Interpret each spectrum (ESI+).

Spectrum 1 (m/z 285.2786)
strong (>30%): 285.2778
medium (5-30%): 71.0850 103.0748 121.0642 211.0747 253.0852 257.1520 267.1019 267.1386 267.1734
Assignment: Composition C18H37O2+; not identified further. A better scan would help confirm this. Retention time: 12 s.

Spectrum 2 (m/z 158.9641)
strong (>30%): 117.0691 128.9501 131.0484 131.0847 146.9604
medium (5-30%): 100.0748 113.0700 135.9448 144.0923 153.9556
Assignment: No confident formula. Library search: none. Retention time: 36 s.

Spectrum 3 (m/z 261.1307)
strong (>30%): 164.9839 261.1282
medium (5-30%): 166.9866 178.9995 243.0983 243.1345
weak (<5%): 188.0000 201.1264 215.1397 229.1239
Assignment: Tentative composition C10H22NaO6+. Another ion of the same compound would help confirm this. Retention time: 37 s.

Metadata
Source given for the study: environmental samples
MS platform: LTQ Orbitrap Elite
Site: Tijuana River
Method: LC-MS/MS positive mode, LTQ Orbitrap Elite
Setting: river water (Tijuana River)
Extract: PPL solid-phase extraction
Material: seawater or river water
Latitude and longitude as deposited: 32.55 N, 117.08 W
Dataset: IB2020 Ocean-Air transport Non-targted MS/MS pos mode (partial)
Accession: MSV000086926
